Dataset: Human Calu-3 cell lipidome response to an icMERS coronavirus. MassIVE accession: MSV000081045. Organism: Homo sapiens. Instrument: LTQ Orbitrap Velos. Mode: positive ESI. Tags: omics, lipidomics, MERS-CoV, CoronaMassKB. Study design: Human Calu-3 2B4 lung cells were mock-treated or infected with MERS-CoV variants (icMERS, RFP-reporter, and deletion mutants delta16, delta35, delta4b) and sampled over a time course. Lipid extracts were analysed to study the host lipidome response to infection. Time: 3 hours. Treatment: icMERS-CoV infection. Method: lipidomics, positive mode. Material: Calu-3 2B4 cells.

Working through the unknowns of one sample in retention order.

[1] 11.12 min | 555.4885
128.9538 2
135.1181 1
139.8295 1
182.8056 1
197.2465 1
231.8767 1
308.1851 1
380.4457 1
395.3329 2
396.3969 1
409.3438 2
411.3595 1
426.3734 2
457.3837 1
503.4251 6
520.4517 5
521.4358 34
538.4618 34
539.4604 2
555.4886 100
Tentative composition C36H63N2O2+. Another ion of the same compound would help confirm this.

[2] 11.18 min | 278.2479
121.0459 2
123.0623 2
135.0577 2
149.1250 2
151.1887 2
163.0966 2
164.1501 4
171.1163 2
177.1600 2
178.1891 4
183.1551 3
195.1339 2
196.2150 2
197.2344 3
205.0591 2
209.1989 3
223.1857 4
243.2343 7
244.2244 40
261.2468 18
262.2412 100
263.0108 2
Tentative composition C18H32NO+. A better scan would help confirm this. Much of the strong signal is not assigned to this ion.

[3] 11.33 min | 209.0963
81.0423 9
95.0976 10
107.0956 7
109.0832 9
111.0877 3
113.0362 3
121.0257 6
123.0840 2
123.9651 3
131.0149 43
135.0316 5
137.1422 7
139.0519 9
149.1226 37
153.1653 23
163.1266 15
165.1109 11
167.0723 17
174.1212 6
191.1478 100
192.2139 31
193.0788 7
Ion formula C15H13O+; adduct and structure open. A better scan would help confirm this. Much of the strong signal is not assigned to this ion.

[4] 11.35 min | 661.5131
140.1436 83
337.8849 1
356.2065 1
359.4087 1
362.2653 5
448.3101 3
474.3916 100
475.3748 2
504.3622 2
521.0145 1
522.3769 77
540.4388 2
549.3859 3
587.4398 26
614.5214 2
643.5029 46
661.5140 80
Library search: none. No confident formula. Neutral losses: H2O to 643.5029. Fragments with one fitting formula: 140.1436 C9H18N+.

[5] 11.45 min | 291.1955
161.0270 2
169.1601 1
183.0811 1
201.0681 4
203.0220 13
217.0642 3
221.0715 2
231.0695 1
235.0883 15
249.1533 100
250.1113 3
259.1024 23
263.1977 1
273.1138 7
Ion formula C18H27O3+; adduct and structure open. A better scan would help confirm this. Much of the strong signal is not assigned to this ion.

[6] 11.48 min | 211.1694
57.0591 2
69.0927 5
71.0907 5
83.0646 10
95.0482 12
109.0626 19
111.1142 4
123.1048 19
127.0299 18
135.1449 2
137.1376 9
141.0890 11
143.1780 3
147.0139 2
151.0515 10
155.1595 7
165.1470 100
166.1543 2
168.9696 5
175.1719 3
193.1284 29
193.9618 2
Ion formula C13H23O2+; adduct and structure open. A better scan would help confirm this. Much of the strong signal is not assigned to this ion.

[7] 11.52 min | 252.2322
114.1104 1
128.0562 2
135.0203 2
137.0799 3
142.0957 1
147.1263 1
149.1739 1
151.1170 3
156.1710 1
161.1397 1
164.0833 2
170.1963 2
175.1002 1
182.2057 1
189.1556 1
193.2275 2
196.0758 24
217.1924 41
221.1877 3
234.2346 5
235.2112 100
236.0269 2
Ion formula C16H30NO+; adduct and structure open. A better scan would help confirm this. Much of the strong signal is not assigned to this ion.

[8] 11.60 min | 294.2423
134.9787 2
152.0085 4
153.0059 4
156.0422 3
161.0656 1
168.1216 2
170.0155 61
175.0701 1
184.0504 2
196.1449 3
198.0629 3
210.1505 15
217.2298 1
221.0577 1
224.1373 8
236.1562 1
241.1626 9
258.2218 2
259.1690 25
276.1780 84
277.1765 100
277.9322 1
Tentative composition C18H32NO2+. A better scan would help confirm this. Much of the strong signal is not assigned to this ion.

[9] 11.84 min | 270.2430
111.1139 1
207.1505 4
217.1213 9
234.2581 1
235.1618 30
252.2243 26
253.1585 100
Ion formula C16H32NO2+; adduct and structure open. A better scan would help confirm this. Much of the strong signal is not assigned to this ion.

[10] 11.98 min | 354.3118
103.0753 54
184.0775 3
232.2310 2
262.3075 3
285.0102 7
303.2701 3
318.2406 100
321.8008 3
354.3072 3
Likely siloxane background ion. A better scan would help confirm this.

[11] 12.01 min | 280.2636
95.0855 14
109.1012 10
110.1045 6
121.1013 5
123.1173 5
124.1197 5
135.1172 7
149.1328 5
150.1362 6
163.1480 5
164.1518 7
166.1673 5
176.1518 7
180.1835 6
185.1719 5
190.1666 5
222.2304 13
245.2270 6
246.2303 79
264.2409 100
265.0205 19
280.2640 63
Ion formula C18H34NO+; adduct and structure open. A better scan would help confirm this. Much of the strong signal is not assigned to this ion.

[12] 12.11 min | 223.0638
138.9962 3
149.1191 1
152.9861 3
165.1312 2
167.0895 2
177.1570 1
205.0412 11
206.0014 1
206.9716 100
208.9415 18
Likely siloxane background ion. A better scan would help confirm this.

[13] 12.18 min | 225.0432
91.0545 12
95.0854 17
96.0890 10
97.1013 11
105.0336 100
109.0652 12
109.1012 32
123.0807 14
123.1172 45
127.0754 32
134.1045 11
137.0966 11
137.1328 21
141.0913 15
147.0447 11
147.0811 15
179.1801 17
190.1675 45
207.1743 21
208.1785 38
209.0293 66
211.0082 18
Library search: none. No confident formula. Fragments with one fitting formula: 127.0754 C7H11O2+, 109.0652 C7H9O+, 91.0545 C7H7+.

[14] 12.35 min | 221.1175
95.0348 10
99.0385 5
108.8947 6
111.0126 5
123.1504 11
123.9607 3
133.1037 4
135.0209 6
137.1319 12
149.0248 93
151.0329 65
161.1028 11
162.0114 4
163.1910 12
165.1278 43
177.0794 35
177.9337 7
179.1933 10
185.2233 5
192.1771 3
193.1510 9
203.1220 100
Ion formula C13H17O3+; adduct and structure open. A better scan would help confirm this. Much of the strong signal is not assigned to this ion.

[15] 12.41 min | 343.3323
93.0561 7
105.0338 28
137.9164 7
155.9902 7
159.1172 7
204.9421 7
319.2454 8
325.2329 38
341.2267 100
Tentative composition C20H43N2O2+. A better scan would help confirm this.

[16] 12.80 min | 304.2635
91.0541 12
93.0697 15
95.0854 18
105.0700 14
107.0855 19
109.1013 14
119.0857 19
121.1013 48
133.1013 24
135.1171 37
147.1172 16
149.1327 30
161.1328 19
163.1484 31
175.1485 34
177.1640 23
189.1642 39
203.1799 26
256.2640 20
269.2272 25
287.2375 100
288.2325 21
Ion C20H34NO+, likely [M+H]+ of C20H33NO; structure open. Likely class: Fatty Acyls.
Peaks:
m/z 288.2325 C19H30NO+ (loss of CH4)
m/z 287.2375 C20H31O+ (loss of NH3)
m/z 269.2272 C20H29+ (loss of H2O + NH3)
m/z 203.1799 C15H23+ (loss of C5H11NO)
m/z 189.1642 C14H21+ (loss of C6H13NO)
m/z 177.1640 C13H21+ (loss of C7H13NO)
m/z 175.1485 C13H19+ (loss of C7H15NO)
m/z 163.1484 C12H19+ (loss of C8H15NO)
m/z 161.1328 C12H17+ (loss of C8H17NO)
m/z 149.1327 C11H17+ (loss of C9H17NO)
m/z 147.1172 C11H15+ (loss of C9H19NO)
m/z 135.1171 C10H15+ (loss of C10H19NO)
m/z 133.1013 C10H13+ (loss of C10H21NO)
m/z 121.1013 C9H13+ (loss of C11H21NO)
m/z 119.0857 C9H11+ (loss of C11H23NO)
m/z 109.1013 C8H13+ (loss of C12H21NO)
m/z 107.0855 C8H11+ (loss of C12H23NO)
m/z 105.0700 C8H9+ (loss of C12H25NO)
m/z 95.0854 C7H11+
m/z 93.0697 C7H9+
m/z 91.0541 C7H7+

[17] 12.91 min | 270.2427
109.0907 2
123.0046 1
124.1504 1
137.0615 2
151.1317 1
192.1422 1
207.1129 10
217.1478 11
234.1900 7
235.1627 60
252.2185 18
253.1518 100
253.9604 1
Tentative composition C16H32NO2+. Much of the strong signal is not assigned to this ion.

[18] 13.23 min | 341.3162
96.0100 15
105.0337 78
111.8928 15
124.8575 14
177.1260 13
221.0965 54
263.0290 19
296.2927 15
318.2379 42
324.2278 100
Tentative composition C20H41N2O2+. A better scan would help confirm this.

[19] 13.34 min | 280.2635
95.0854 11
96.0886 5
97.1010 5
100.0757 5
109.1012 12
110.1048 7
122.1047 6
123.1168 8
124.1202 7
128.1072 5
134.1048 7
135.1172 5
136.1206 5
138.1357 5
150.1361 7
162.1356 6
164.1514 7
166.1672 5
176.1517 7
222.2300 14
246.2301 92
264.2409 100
Ion formula C18H34NO+; adduct and structure open. A better scan would help confirm this. Much of the strong signal is not assigned to this ion.

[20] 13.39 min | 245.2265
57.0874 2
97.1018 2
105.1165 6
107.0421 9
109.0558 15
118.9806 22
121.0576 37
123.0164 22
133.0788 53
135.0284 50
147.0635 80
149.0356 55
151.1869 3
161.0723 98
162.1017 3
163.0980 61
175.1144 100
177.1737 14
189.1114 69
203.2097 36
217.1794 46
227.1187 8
Ion formula C18H29+; adduct and structure open. A better scan would help confirm this. Much of the strong signal is not assigned to this ion.

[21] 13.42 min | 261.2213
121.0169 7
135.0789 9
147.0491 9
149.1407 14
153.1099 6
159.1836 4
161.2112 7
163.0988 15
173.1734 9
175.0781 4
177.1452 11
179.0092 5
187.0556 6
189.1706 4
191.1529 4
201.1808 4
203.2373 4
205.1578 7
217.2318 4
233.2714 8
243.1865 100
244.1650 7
Ion formula C18H29O+; adduct and structure open. A better scan would help confirm this. Much of the strong signal is not assigned to this ion.

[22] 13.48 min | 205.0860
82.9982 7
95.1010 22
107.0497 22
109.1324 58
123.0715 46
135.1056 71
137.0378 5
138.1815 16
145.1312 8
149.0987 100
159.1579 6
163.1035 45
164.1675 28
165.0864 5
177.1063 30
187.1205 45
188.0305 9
Ion formula C12H13O3+; adduct and structure open. A better scan would help confirm this. Much of the strong signal is not assigned to this ion.
